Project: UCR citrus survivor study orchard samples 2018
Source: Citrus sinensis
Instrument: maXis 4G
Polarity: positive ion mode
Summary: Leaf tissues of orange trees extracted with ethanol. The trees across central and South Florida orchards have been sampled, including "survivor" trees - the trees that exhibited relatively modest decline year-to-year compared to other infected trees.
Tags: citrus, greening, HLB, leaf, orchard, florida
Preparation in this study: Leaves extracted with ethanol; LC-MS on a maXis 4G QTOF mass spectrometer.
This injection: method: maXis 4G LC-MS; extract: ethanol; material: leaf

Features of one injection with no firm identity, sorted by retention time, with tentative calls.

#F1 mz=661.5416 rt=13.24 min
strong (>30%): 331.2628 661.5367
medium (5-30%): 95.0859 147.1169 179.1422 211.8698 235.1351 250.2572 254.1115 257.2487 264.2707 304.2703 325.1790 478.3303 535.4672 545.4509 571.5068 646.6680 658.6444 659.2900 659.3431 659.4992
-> Low-mass fragments fit 147.1169 C11H15+, 95.0859 C7H11+.

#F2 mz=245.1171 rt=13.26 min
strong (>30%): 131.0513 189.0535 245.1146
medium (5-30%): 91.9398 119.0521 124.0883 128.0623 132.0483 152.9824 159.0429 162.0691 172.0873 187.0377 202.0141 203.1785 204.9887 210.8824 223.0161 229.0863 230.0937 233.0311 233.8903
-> Neutral losses: C4H8 to 189.0535. Low-mass fragments fit 172.0873 C10H10N3+.

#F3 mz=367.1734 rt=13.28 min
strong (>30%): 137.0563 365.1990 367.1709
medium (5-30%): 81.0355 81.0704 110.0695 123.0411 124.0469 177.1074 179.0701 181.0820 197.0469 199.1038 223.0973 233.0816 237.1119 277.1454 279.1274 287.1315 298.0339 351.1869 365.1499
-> Ion formula probably C17H28NaO7+. The call may need more than this one scan.

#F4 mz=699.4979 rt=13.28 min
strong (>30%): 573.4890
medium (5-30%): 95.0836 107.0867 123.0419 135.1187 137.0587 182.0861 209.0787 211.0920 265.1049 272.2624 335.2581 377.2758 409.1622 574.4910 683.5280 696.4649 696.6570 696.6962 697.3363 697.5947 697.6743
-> Ion C39H72O8P+, likely [M+H]+ of C39H71O8P; structure open.

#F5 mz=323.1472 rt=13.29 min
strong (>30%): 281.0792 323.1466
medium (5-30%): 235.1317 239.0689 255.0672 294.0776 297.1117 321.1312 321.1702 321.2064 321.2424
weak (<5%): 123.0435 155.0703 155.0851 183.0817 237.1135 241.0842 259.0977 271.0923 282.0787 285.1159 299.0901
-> Ion formula probably C15H24NaO6+. The call may need more than this one scan.

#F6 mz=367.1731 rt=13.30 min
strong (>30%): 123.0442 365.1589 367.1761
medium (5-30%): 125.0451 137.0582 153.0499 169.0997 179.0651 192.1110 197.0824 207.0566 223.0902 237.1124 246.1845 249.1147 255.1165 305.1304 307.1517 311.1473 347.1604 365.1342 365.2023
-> Neutral losses: C2H4O2 to 307.1517. Low-mass fragments fit 123.0442 C7H7O2+.

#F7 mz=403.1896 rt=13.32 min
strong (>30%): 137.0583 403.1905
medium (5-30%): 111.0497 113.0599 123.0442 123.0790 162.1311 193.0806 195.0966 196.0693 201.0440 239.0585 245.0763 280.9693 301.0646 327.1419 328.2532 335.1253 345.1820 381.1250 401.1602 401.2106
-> Ion formula probably C24H28NaO4+. This ion alone may not settle the call.

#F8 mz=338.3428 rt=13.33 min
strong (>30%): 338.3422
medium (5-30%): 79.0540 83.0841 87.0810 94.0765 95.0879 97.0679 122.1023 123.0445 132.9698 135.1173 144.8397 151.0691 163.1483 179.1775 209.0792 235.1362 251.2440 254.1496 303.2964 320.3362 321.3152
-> Composition C22H44NO+; not identified further. A better scan would help confirm this.

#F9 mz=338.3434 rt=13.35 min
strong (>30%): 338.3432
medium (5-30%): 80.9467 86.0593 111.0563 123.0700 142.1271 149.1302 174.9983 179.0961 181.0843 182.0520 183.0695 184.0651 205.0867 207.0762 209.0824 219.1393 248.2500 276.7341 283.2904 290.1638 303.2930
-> Composition C22H44NO+; not identified further. A better scan would help confirm this.

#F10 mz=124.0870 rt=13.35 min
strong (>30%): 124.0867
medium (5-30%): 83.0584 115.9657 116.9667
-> Composition C6H10N3+; not identified further. A better scan would help confirm this.

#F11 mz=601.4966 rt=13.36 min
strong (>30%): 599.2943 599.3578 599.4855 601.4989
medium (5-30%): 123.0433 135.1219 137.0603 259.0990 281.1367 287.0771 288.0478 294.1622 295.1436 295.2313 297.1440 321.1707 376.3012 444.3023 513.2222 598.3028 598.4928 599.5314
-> Low-mass fragments fit 137.0603 C8H9O2+.

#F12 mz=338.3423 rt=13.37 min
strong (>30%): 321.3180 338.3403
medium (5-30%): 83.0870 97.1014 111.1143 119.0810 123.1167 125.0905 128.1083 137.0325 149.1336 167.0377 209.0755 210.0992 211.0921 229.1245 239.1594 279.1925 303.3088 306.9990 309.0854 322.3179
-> Ion formula probably C22H44NO+.

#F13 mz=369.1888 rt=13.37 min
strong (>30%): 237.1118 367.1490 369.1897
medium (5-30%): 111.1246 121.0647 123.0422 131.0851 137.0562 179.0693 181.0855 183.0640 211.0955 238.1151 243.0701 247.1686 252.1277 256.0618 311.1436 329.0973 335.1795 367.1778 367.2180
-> Ion formula probably C17H30NaO7+. This ion alone may not settle the call.

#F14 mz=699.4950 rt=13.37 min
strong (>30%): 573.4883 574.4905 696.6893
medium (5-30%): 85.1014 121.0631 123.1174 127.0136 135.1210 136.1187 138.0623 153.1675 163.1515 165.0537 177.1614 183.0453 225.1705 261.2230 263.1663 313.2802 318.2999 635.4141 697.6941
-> Ion formula probably C39H72O8P+. A better scan would help confirm this.

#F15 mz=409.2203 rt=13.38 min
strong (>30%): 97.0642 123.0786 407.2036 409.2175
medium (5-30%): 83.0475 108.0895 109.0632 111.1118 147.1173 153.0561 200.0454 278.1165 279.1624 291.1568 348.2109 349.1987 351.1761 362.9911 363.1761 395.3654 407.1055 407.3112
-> Neutral losses: C2H4O2 to 349.1987. Low-mass fragments fit 147.1173 C11H15+.

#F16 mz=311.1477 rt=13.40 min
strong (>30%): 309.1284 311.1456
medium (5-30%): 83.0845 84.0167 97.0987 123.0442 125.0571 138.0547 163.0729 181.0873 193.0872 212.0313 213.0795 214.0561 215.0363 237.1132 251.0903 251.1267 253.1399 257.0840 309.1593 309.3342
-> Ion formula probably C14H24NaO6+. A better scan would help confirm this.

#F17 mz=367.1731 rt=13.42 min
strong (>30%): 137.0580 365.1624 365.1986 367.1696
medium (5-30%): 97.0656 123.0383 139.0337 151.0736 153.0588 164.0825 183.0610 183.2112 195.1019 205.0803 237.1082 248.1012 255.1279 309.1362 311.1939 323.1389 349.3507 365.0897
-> Unknown.

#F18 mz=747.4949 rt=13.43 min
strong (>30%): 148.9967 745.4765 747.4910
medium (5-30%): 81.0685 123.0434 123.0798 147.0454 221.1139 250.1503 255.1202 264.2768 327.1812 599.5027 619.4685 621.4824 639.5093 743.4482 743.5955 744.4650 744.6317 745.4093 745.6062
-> Ion formula probably C41H73NaO8P+.

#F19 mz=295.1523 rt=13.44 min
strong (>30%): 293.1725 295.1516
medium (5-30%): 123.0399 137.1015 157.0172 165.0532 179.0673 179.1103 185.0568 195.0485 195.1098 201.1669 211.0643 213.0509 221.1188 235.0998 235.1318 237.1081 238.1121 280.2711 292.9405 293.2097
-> Ion formula probably C14H24NaO5+. A better scan would help confirm this.

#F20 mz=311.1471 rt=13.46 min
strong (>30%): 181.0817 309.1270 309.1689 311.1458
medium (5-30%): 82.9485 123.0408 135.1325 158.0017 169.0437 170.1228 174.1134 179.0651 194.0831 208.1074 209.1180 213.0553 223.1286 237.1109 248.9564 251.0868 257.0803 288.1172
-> Ion formula probably C14H24NaO6+. A better scan would help confirm this. Much of the strong signal is not assigned to this ion.

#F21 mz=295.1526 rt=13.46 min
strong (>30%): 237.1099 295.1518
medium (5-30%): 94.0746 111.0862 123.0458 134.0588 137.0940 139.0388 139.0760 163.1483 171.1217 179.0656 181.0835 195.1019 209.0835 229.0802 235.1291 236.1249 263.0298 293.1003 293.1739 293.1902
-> Ion formula probably C14H24NaO5+. A better scan would help confirm this.

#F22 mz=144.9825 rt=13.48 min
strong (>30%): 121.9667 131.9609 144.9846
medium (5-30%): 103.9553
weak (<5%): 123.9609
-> Likely inorganic or metal-containing ion.
